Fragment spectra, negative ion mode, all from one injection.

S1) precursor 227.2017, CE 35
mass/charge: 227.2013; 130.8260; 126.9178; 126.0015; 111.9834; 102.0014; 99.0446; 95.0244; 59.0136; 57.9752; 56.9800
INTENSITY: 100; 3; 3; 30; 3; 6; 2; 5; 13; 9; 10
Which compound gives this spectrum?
Composition C14H27O2-; not identified further. Possibly formed in the source. tR 1.3 min.

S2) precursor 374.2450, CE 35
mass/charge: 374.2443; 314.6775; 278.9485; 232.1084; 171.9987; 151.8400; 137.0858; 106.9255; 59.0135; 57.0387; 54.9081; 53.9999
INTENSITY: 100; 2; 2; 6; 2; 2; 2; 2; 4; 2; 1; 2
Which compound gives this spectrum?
Best ion formula, uncertain: C21H32N3O3-. A better scan would help confirm this. tR 1.3 min.

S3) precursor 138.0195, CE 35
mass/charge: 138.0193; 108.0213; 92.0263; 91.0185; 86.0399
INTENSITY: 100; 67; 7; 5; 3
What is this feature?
C6H4NO3-; most likely C6H5NO3 as [M-H]-. No structure assigned. tR 1.4 min.

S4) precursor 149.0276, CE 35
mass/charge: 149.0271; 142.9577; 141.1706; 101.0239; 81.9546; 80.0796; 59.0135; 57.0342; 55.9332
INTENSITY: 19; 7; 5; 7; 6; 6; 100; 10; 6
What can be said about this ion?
C5H9O3S-; most likely C5H10O3S as [M-H]-. No structure assigned. tR 1.4 min.
Fragment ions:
  m/z 57.0342 C3H5O- loss of C2H4O2S
  m/z 59.0135 C2H3O2- loss of C3H6OS
  m/z 101.0239 C4H5O3- loss of CH4S
  m/z 149.0271 C5H9O3S- (precursor)

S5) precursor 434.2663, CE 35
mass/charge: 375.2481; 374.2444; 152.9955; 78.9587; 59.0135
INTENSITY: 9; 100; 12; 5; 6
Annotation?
C23H36N3O5-; most likely C21H33N3O3 as [M+CH3COO]-. No structure assigned. Likely class: Benzene and substituted derivatives. tR 1.4 min.
Structure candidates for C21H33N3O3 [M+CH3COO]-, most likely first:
  CC(C)(C)C(=O)Nc1cc(NC(=O)C(C)(C)C)cc(NC(=O)C(C)(C)C)c1: 0.30
  N-[3,5-bis(3-methylbutanoylamino)phenyl]-3-methylbutanamide, CC(C)CC(=O)Nc1cc(NC(=O)CC(C)C)cc(NC(=O)CC(C)C)c1: 0.04
  none of these: 0.66
Fragment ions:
  m/z 59.0135 C2H3O2-
  m/z 374.2444 C21H32N3O3- loss of C2H4O2

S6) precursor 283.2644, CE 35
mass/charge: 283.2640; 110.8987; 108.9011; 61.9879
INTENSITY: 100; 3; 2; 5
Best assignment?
Best ion formula, uncertain: C18H35O2-. tR 1.4 min.

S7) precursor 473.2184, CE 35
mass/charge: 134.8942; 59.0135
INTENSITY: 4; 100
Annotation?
Best ion formula, uncertain: C26H33O8-. A better scan would help confirm this. tR 1.4 min.
Fragment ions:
  m/z 59.0135 C2H3O2-

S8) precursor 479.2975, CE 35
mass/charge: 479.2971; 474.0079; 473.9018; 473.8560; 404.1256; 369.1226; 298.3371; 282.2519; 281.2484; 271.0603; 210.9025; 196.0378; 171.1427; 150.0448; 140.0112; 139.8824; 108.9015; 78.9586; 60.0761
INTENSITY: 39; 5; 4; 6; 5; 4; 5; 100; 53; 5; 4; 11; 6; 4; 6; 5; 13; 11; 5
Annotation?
Composition C23H45NO7P-; not identified further. What was isolated is the M+1 isotope of that ion. tR 1.4 min.

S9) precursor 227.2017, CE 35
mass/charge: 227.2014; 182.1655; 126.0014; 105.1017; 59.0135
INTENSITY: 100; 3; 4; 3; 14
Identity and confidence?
C14H27O2-; most likely C14H28O2 as [M-H]-. No structure assigned. tR 1.4 min.
Structure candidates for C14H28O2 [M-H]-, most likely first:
  Dodecyl acetate, CCCCCCCCCCCCOC(C)=O: 0.18
  none of these: 0.82
Fragment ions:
  m/z 59.0135 C2H3O2-
  m/z 227.2014 C14H27O2- (precursor)

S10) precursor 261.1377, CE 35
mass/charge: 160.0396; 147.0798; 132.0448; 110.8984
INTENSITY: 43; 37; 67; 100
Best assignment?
Best ion formula, uncertain: C12H22ClN2O2-. Another ion of the same compound would help confirm this. Some main peaks are unassigned, so the spectrum may be mixed. tR 1.4 min.

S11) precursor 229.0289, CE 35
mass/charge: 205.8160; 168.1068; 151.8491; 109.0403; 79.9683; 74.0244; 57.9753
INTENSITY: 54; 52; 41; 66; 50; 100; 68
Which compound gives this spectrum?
C8H9N2O4S-; most likely C8H10N2O4S as [M-H]-. No structure assigned. Likely class: Carboxylic acids and derivatives. A better scan would help confirm this. tR 1.4 min.
Structure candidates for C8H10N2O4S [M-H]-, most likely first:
  Cc1csc(=O)n1CC(=O)NCC(=O)O: 0.26
  COC1=C(C(=O)O)N2C(=O)C(N)C2SC1: 0.05
  NC1C(=O)N2C(C(=O)O)=C(CO)CSC12: 0.05
  NC1C(=O)N2C(C(=O)O)=C(CO)SCC12: 0.04
  none of these: 0.60
Fragment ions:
  m/z 57.9753 CNS-
  m/z 74.0244 C2H4NO2-
  m/z 109.0403 C5H5N2O-

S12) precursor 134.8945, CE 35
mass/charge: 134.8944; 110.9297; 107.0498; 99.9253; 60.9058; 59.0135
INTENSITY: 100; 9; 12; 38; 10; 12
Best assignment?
Not annotated. tR 1.4 min.

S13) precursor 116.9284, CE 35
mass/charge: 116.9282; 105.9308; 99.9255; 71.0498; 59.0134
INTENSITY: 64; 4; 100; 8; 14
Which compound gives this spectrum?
Unassigned. tR 1.4 min.

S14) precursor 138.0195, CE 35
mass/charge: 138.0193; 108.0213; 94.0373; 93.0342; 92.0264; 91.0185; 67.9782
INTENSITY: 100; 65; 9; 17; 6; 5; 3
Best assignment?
C6H4NO3-; most likely C6H5NO3 as [M-H]-. No structure assigned. tR 1.4 min.

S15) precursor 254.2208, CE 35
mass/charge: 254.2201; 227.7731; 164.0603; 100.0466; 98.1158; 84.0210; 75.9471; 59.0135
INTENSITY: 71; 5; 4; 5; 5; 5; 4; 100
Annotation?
Best ion formula, uncertain: C16H29O2-. What was isolated is the M+1 isotope of that ion. tR 1.5 min.

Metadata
Species: Vibrio cholerae
Mass spectrometer: Thermo Fusion Orbitrap
Study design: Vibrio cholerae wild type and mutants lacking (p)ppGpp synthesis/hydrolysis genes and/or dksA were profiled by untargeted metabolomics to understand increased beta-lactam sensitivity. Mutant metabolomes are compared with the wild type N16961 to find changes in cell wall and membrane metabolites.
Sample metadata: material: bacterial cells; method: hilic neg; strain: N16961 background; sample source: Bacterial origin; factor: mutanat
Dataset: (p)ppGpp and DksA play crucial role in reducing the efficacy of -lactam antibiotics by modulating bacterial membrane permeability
